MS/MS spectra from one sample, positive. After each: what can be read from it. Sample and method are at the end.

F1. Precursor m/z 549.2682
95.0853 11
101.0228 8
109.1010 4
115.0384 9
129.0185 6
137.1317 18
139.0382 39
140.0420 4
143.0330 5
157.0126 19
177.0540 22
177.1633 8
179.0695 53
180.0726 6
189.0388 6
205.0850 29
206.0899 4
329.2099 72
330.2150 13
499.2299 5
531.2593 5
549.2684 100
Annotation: Best ion formula, uncertain: C29H41O10+. (p = 0.79). tR 9.2 min.
Peak assignments: m/z 95.0853 C7H11+; m/z 101.0228 C4H5O3+; m/z 109.1010 C8H13+; m/z 115.0384 C5H7O3+; m/z 129.0185 C5H5O4+; m/z 139.0382 C7H7O3+; m/z 143.0330 C6H7O4+; m/z 157.0126 C6H5O5+; m/z 177.0540 C10H9O3+; m/z 179.0695 C10H11O3+; m/z 189.0388 C7H9O6+; m/z 205.0850 C12H13O3+; m/z 329.2099 C21H29O3+; m/z 499.2299 C28H35O8+ (CH6O2 lost); m/z 531.2593 C29H39O9+ (H2O lost); m/z 549.2684 C29H41O10+ precursor

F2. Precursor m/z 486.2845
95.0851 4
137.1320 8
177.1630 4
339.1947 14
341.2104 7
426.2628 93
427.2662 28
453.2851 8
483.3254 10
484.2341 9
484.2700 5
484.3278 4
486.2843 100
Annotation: Losses from the precursor: C2H4O2 to 426.2628. No formula scored well. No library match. tR 9.4 min.

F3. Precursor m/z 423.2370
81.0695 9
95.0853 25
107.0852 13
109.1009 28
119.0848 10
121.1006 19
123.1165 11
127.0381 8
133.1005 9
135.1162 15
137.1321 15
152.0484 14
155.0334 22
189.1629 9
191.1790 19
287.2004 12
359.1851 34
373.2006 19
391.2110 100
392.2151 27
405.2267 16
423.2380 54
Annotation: C23H35O7+; most likely C23H34O7 as [M+H]+. No structure assigned. (p = 0.89). tR 9.5 min.
Peak assignments: m/z 81.0695 C6H9+; m/z 95.0853 C7H11+; m/z 107.0852 C8H11+; m/z 109.1009 C8H13+; m/z 119.0848 C9H11+; m/z 121.1006 C9H13+; m/z 123.1165 C9H15+; m/z 127.0381 C6H7O3+; m/z 133.1005 C10H13+; m/z 135.1162 C10H15+; m/z 155.0334 C7H7O4+; m/z 189.1629 C14H21+; m/z 191.1790 C14H23+; m/z 287.2004 C19H27O2+ (C4H8O5 lost); m/z 359.1851 C21H27O5+ (C2H8O2 lost); m/z 373.2006 C22H29O5+ (CH6O2 lost); m/z 391.2110 C22H31O6+ (CH4O lost); m/z 405.2267 C23H33O6+ (H2O lost); m/z 423.2380 C23H35O7+ precursor

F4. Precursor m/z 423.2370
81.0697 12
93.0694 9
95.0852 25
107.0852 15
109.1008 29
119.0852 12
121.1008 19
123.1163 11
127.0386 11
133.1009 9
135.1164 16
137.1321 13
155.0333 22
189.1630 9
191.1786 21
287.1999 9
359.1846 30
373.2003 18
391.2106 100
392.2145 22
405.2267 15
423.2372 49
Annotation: C23H35O7+; most likely C23H34O7 as [M+H]+. No structure assigned. (p = 0.89). tR 9.5 min.
Peak assignments: m/z 81.0697 C6H9+; m/z 93.0694 C7H9+; m/z 95.0852 C7H11+; m/z 107.0852 C8H11+; m/z 109.1008 C8H13+; m/z 119.0852 C9H11+; m/z 121.1008 C9H13+; m/z 123.1163 C9H15+; m/z 127.0386 C6H7O3+; m/z 133.1009 C10H13+; m/z 135.1164 C10H15+; m/z 155.0333 C7H7O4+; m/z 189.1630 C14H21+; m/z 191.1786 C14H23+; m/z 287.1999 C19H27O2+ (C4H8O5 lost); m/z 359.1846 C21H27O5+ (C2H8O2 lost); m/z 373.2003 C22H29O5+ (CH6O2 lost); m/z 391.2106 C22H31O6+ (CH4O lost); m/z 405.2267 C23H33O6+ (H2O lost); m/z 423.2372 C23H35O7+ precursor

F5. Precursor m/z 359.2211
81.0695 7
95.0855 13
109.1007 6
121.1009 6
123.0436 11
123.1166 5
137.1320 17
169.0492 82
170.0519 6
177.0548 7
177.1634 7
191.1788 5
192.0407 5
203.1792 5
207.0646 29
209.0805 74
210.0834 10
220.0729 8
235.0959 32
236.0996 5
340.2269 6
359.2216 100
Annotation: C22H31O4+; most likely C22H30O4 as [M+H]+. No structure assigned. (p = 0.87). tR 9.1 min.
Peak assignments: m/z 81.0695 C6H9+; m/z 95.0855 C7H11+; m/z 109.1007 C8H13+; m/z 121.1009 C9H13+; m/z 123.0436 C7H7O2+; m/z 123.1166 C9H15+; m/z 169.0492 C8H9O4+ (C14H22 lost); m/z 177.0548 C10H9O3+ (C12H22O lost); m/z 191.1788 C14H23+ (C8H8O4 lost); m/z 203.1792 C15H23+ (C7H8O4 lost); m/z 207.0646 C11H11O4+ (C11H20 lost); m/z 209.0805 C11H13O4+ (C11H18 lost); m/z 235.0959 C13H15O4+ (C9H16 lost); m/z 359.2216 C22H31O4+ precursor

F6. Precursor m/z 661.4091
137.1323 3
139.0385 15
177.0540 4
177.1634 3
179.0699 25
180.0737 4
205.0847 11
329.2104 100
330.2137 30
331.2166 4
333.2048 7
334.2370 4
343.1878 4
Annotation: Best ion formula, uncertain: C41H57O7+. (p = 0.58). tR 9.1 min.
Peak assignments: m/z 139.0385 C7H7O3+; m/z 179.0699 C10H11O3+; m/z 205.0847 C12H13O3+; m/z 329.2104 C21H29O3+; m/z 333.2048 C20H29O4+; m/z 343.1878 C21H27O4+

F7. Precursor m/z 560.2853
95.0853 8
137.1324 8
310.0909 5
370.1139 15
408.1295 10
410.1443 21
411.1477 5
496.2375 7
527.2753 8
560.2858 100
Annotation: Low-mass fragments fit 95.0853 C7H11+. No formula scored well. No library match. tR 9.2 min.

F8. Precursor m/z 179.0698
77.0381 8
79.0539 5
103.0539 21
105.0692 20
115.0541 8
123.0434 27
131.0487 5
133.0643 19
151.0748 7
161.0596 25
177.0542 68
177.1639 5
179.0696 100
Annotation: The ion is C10H11O3+. (p = 1.00). tR 9.2 min.
Peak assignments: m/z 77.0381 C6H5+ (C4H6O3 lost); m/z 79.0539 C6H7+ (C4H4O3 lost); m/z 103.0539 C8H7+ (C2H4O3 lost); m/z 105.0692 C8H9+ (C2H2O3 lost); m/z 115.0541 C9H7+ (CH2O2 + H2O lost); m/z 123.0434 C7H7O2+ (C3H4O lost); m/z 131.0487 C9H7O+ (CH4O2 lost); m/z 133.0643 C9H9O+ (CH2O2 lost); m/z 151.0748 C9H11O2+ (CO lost); m/z 161.0596 C10H9O2+ (H2O lost); m/z 179.0696 C10H11O3+ precursor

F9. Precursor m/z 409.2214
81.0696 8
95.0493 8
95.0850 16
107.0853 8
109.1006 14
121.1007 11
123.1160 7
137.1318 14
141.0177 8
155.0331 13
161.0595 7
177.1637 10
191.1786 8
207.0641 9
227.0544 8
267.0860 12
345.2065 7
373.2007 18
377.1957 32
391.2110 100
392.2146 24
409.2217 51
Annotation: C22H33O7+; most likely C22H32O7 as [M+H]+. No structure assigned. (p = 0.79). tR 9.5 min.
Peak assignments: m/z 81.0696 C6H9+; m/z 95.0493 C6H7O+; m/z 95.0850 C7H11+; m/z 107.0853 C8H11+; m/z 109.1006 C8H13+; m/z 121.1007 C9H13+; m/z 123.1160 C9H15+; m/z 141.0177 C6H5O4+; m/z 155.0331 C7H7O4+; m/z 161.0595 C10H9O2+; m/z 191.1786 C14H23+; m/z 207.0641 C11H11O4+; m/z 227.0544 C10H11O6+ (C12H22O lost); m/z 267.0860 C13H15O6+ (C9H18O lost); m/z 345.2065 C21H29O4+ (CH2O2 + H2O lost); m/z 373.2007 C22H29O5+ (2 H2O lost); m/z 377.1957 C21H29O6+ (CH4O lost); m/z 391.2110 C22H31O6+ (H2O lost); m/z 409.2217 C22H33O7+ precursor

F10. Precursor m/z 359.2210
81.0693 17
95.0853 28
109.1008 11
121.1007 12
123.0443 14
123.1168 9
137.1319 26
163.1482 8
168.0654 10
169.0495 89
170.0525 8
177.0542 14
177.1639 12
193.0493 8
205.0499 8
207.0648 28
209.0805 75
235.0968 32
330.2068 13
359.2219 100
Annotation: C22H31O4+; most likely C22H30O4 as [M+H]+. No structure assigned. (p = 0.86). tR 9.4 min.
Peak assignments: m/z 81.0693 C6H9+; m/z 95.0853 C7H11+; m/z 109.1008 C8H13+; m/z 121.1007 C9H13+; m/z 123.0443 C7H7O2+; m/z 123.1168 C9H15+; m/z 163.1482 C12H19+ (C10H12O4 lost); m/z 169.0495 C8H9O4+ (C14H22 lost); m/z 177.0542 C10H9O3+ (C12H22O lost); m/z 193.0493 C10H9O4+ (C12H22 lost); m/z 205.0499 C11H9O4+ (C11H22 lost); m/z 207.0648 C11H11O4+ (C11H20 lost); m/z 209.0805 C11H13O4+ (C11H18 lost); m/z 235.0968 C13H15O4+ (C9H16 lost); m/z 359.2219 C22H31O4+ precursor

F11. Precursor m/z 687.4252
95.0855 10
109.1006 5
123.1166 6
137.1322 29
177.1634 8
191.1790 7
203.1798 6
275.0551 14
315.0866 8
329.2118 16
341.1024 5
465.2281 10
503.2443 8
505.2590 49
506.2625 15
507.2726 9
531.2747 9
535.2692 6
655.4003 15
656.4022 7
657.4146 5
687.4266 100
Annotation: Losses from the precursor: CH4O to 655.4003. Low-mass fragments fit 123.1166 C9H15+, 109.1006 C8H13+, 95.0855 C7H11+. Ranked ion formulas (unconfirmed): C43H59O7+ (100% of fragment height). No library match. tR 9.4 min.

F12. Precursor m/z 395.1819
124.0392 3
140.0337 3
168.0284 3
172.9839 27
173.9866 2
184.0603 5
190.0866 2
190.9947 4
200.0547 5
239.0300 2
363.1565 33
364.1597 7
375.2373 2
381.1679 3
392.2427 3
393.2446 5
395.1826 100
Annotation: Best ion formula, uncertain: C22H28NaO5+. (p = 0.64). tR 9.5 min.
Peak assignments: m/z 190.9947 C7H4NaO5+; m/z 239.0300 C12H8NaO4+ (C10H20O lost); m/z 363.1565 C21H24NaO4+ (CH4O lost); m/z 381.1679 C21H26NaO5+ (CH2 lost); m/z 395.1826 C22H28NaO5+ precursor

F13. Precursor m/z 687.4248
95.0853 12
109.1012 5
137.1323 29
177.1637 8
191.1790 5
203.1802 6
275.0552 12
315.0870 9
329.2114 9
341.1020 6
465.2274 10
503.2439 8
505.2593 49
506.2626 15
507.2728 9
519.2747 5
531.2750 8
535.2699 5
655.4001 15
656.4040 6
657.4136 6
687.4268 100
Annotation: Losses from the precursor: CH2O to 657.4136, CH4O to 655.4001. Low-mass fragments fit 109.1012 C8H13+, 95.0853 C7H11+. Ranked ion formulas (unconfirmed): C43H59O7+ (100% of fragment height). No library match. tR 9.5 min.

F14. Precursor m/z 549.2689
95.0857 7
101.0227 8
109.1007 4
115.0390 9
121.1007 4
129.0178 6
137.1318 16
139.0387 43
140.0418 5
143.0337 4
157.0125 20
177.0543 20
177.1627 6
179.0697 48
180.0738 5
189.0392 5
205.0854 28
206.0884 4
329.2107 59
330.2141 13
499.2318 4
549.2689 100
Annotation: Best ion formula, uncertain: C29H41O10+. (p = 0.79). tR 9.2 min.
Peak assignments: m/z 95.0857 C7H11+; m/z 101.0227 C4H5O3+; m/z 109.1007 C8H13+; m/z 115.0390 C5H7O3+; m/z 121.1007 C9H13+; m/z 129.0178 C5H5O4+; m/z 139.0387 C7H7O3+; m/z 143.0337 C6H7O4+; m/z 157.0125 C6H5O5+; m/z 177.0543 C10H9O3+; m/z 179.0697 C10H11O3+; m/z 189.0392 C7H9O6+; m/z 205.0854 C12H13O3+; m/z 329.2107 C21H29O3+; m/z 499.2318 C28H35O8+ (CH6O2 lost); m/z 549.2689 C29H41O10+ precursor

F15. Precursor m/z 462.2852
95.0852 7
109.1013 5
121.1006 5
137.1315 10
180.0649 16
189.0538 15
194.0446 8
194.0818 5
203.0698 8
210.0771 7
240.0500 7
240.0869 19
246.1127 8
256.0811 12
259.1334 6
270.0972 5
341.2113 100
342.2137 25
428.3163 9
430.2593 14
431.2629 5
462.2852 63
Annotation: Best ion formula, uncertain: C26H40NO6+. (p = 0.65). tR 9.1 min.
Peak assignments: m/z 95.0852 C7H11+; m/z 109.1013 C8H13+; m/z 121.1006 C9H13+; m/z 180.0649 C9H10NO3+; m/z 189.0538 C11H9O3+; m/z 194.0446 C9H8NO4+; m/z 194.0818 C10H12NO3+; m/z 203.0698 C12H11O3+; m/z 210.0771 C10H12NO4+; m/z 240.0500 C10H10NO6+; m/z 240.0869 C11H14NO5+; m/z 246.1127 C14H16NO3+; m/z 256.0811 C11H14NO6+; m/z 259.1334 C16H19O3+; m/z 270.0972 C12H16NO6+ (C14H24 lost); m/z 341.2113 C22H29O3+ (C4H11NO3 lost); m/z 430.2593 C25H36NO5+ (CH4O lost); m/z 462.2852 C26H40NO6+ precursor

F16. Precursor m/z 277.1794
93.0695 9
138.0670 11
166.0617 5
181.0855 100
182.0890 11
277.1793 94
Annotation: Best ion formula, uncertain: C17H25O3+. (p = 0.65). tR 9.2 min.
Peak assignments: m/z 93.0695 C7H9+ (C10H16O3 lost); m/z 181.0855 C10H13O3+ (C7H12 lost); m/z 277.1793 C17H25O3+ precursor

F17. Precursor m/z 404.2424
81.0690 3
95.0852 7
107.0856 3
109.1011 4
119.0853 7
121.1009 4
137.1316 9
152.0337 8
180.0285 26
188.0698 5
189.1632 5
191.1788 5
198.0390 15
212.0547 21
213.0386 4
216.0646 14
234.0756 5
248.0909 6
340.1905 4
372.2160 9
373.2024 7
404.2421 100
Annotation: Losses from the precursor: CH4O to 372.2160. Ranked ion formulas (unconfirmed): C23H34NO5+ (96% of fragment height). If C23H34NO5+: fragment formulas: 373.2024 C22H29O5+, 372.2160 C22H30NO4+, 340.1905 C21H26NO3+, 248.0909 C13H14NO4+, 234.0756 C12H12NO4+, 216.0646 C12H10NO3+, 212.0547 C9H10NO5+, 198.0390 C8H8NO5+, 191.1788 C14H23+, 189.1632 C14H21+, 188.0698 C11H10NO2+, 180.0285 C8H6NO4+, 152.0337 C7H6NO3+, 121.1009 C9H13+, 119.0853 C9H11+, 109.1011 C8H13+, 107.0856 C8H11+, 95.0852 C7H11+, 81.0690 C6H9+. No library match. tR 9.6 min.

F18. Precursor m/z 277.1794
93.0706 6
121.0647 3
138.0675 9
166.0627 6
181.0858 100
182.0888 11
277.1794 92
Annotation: Best ion formula, uncertain: C17H25O3+. (p = 0.65). tR 9.2 min.
Peak assignments: m/z 93.0706 C7H9+ (C10H16O3 lost); m/z 181.0858 C10H13O3+ (C7H12 lost); m/z 277.1794 C17H25O3+ precursor

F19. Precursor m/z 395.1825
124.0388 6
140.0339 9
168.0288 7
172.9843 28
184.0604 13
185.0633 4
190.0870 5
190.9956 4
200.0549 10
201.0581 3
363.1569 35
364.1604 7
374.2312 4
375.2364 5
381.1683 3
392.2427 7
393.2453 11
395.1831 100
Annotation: Best ion formula, uncertain: C22H28NaO5+. tR 9.5 min.

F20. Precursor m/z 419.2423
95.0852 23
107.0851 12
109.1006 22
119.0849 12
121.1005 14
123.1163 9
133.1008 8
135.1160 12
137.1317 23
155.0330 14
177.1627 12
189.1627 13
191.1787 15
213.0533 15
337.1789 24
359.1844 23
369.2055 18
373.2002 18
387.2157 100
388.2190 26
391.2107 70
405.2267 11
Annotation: C24H35O6+; most likely C24H34O6 as [M+H]+. No structure assigned. (p = 0.83). tR 9.6 min.
Peak assignments: m/z 95.0852 C7H11+; m/z 107.0851 C8H11+; m/z 109.1006 C8H13+; m/z 119.0849 C9H11+; m/z 121.1005 C9H13+; m/z 123.1163 C9H15+; m/z 133.1008 C10H13+; m/z 135.1160 C10H15+; m/z 155.0330 C7H7O4+; m/z 189.1627 C14H21+; m/z 191.1787 C14H23+; m/z 213.0533 C13H9O3+; m/z 337.1789 C22H25O3+ (C2H10O3 lost); m/z 359.1844 C21H27O5+ (C3H8O lost); m/z 369.2055 C23H29O4+ (CH6O2 lost); m/z 373.2002 C22H29O5+ (C2H6O lost); m/z 387.2157 C23H31O5+ (CH4O lost); m/z 391.2107 C22H31O6+ (C2H4 lost); m/z 405.2267 C23H33O6+ (CH2 lost)

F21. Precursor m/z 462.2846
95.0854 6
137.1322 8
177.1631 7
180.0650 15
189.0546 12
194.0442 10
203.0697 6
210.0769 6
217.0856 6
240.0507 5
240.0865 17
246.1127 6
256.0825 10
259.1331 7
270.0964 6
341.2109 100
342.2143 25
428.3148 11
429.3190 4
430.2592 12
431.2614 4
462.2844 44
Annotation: Best ion formula, uncertain: C26H40NO6+. (p = 0.65). tR 9.1 min.
Peak assignments: m/z 95.0854 C7H11+; m/z 180.0650 C9H10NO3+; m/z 189.0546 C11H9O3+; m/z 194.0442 C9H8NO4+; m/z 203.0697 C12H11O3+; m/z 210.0769 C10H12NO4+; m/z 217.0856 C13H13O3+; m/z 240.0507 C10H10NO6+; m/z 240.0865 C11H14NO5+; m/z 246.1127 C14H16NO3+; m/z 256.0825 C11H14NO6+; m/z 259.1331 C16H19O3+; m/z 270.0964 C12H16NO6+ (C14H24 lost); m/z 341.2109 C22H29O3+ (C4H11NO3 lost); m/z 430.2592 C25H36NO5+ (CH4O lost); m/z 462.2844 C26H40NO6+ precursor

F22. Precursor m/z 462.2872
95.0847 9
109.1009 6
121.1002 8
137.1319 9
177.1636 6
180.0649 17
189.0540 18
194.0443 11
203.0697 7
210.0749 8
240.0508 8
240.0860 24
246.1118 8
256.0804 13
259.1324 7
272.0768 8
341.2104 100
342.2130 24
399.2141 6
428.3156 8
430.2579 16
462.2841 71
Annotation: Best ion formula, uncertain: C26H40NO6+. (p = 0.65). tR 9.1 min.
Peak assignments: m/z 95.0847 C7H11+; m/z 109.1009 C8H13+; m/z 121.1002 C9H13+; m/z 180.0649 C9H10NO3+; m/z 189.0540 C11H9O3+; m/z 194.0443 C9H8NO4+; m/z 203.0697 C12H11O3+; m/z 210.0749 C10H12NO4+; m/z 240.0508 C10H10NO6+; m/z 240.0860 C11H14NO5+; m/z 246.1118 C14H16NO3+; m/z 256.0804 C11H14NO6+; m/z 259.1324 C16H19O3+; m/z 341.2104 C22H29O3+ (C4H11NO3 lost); m/z 399.2141 C24H31O5+ (C2H9NO lost); m/z 430.2579 C25H36NO5+ (CH4O lost); m/z 462.2841 C26H40NO6+ precursor

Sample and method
Sample origin: Ircinia (sponge)
Study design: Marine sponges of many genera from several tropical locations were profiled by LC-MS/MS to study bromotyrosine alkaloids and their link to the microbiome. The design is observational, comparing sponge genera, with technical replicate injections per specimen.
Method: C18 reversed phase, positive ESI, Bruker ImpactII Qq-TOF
Setting: Solomon Islands
Material: frozen sponge tissue
Extract: dichloromethane-methanol (1:1)
Data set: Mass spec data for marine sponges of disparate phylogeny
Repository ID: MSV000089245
